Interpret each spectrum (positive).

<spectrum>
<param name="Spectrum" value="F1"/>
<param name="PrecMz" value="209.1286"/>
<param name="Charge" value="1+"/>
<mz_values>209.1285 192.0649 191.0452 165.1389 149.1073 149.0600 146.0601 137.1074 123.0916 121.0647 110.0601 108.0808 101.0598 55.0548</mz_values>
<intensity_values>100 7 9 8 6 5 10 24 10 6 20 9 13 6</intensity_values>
<annotation>"C11H17N2O2+ precursor" "" "" "C10H17N2+ loss of CO2" "C9H13N2+ loss of C2H4O2" "C9H9O2+ loss of C2H8N2" "C9H8NO+ loss of C2H9NO" "C8H13N2+ loss of C3H4O2" "C7H11N2+ loss of C4H6O2" "C8H9O+ loss of C3H8N2O" "C6H8NO+ loss of C5H9NO" "C7H10N+" "C5H9O2+" "C4H7+"</annotation>
</spectrum>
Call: Ion formula probably C11H17N2O2+. Elutes at 35 s.

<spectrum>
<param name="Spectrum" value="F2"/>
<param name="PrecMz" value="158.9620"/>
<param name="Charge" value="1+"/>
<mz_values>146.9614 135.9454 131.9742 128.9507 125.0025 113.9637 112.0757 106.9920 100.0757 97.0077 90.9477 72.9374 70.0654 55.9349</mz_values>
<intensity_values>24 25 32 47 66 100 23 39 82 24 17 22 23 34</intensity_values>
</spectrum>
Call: Reads as inorganic or metal-containing ion. Elutes at 37 s.

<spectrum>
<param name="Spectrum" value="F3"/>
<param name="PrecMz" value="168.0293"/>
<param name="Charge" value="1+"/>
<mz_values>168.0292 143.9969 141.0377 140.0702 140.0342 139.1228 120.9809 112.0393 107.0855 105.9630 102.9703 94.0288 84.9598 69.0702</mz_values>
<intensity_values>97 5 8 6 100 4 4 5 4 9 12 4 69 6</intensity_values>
<annotation>"C7H6NO4+ precursor" "" "" "" "C6H6NO3+ loss of CO" "" "" "C5H6NO2+ loss of C2O2" "" "" "" "" "" ""</annotation>
</spectrum>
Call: Ion C7H6NO4+, likely [M+H]+ of C7H5NO4; structure open. Elutes at 38 s.
Candidates for C7H5NO4 [M+H]+, with the chance of each: Lutidinic acid, O=C(O)c1ccnc(C(=O)O)c1 0.08; isocinchomeronic acid, O=C(O)c1ccc(C(=O)O)nc1 0.07; 2,6-Pyridinedicarboxylic acid, O=C(O)c1cccc(C(=O)O)n1 0.04; 6-formyl-4-oxo-1H-pyridine-2-carboxylic acid, O=Cc1cc(=O)cc(C(=O)O)[nH]1 0.04; not listed 0.77

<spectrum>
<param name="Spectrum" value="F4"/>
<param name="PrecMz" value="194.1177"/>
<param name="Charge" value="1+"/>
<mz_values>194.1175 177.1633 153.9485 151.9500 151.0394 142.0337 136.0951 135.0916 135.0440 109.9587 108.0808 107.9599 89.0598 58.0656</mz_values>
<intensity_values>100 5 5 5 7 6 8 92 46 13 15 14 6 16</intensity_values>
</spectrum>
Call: Ion formula probably C11H16NO2+. Elutes at 41 s.

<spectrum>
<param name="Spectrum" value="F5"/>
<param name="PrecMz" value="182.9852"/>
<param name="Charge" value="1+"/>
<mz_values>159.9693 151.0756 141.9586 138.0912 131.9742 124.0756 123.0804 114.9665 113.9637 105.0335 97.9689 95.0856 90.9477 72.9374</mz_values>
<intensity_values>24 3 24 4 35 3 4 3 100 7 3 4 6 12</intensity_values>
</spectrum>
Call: Reads as inorganic or metal-containing ion. Elutes at 42 s.

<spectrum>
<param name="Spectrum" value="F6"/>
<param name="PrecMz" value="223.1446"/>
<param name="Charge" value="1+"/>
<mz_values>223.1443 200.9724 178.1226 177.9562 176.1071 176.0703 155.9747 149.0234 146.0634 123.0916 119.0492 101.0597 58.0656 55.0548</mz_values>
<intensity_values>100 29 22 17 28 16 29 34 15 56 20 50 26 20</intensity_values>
<annotation>"C12H19N2O2+ precursor" "" "C11H16NO+ loss of CH3NO" "" "C11H14NO+ loss of CH5NO" "" "" "" "" "C7H11N2+" "C8H7O+" "C5H9O2+" "C3H8N+" "C4H7+"</annotation>
</spectrum>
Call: Ion formula probably C12H19N2O2+. Elutes at 44 s.

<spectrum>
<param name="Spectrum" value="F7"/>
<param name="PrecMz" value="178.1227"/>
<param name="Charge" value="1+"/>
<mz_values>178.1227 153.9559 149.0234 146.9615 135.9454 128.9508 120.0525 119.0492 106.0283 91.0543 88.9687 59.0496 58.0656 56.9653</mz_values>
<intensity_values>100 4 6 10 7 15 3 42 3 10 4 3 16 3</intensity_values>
<annotation>"C11H16NO+ precursor" "" "" "" "" "" "" "C8H7O+ loss of C3H9N" "C6H4NO+ loss of C5H12" "C7H7+ loss of C4H9NO" "" "C3H7O+" "C3H8N+" ""</annotation>
</spectrum>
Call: Tentatively trimethyl(phenacyl)azanium, C[N+](C)(C)CC(=O)c1ccccc1 or a related isomer (C11H16NO, [M]+). Elutes at 47 s.
Candidates for C11H16NO [M]+, with the chance of each: trimethyl(phenacyl)azanium, C[N+](C)(C)CC(=O)c1ccccc1 0.36; not listed 0.64

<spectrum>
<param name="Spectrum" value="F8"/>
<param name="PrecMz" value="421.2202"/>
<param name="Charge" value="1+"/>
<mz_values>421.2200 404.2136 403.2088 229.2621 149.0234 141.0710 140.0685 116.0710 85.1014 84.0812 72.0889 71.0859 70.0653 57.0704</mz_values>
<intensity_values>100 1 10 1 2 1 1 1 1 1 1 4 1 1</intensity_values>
<annotation>"C21H34NaO7+ precursor" "" "C21H32NaO6+ loss of H2O" "" "C8H5O3+" "" "" "" "C6H13+" "" "" "C5H11+" "" "C4H9+"</annotation>
</spectrum>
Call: Ion formula probably C21H34NaO7+. Elutes at 47 s.

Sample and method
Species: Rattus norvegicus
Acquired on: Q Exactive
Material: feces
Project: ONR RatStudy
Keywords: Sleep Deprivation
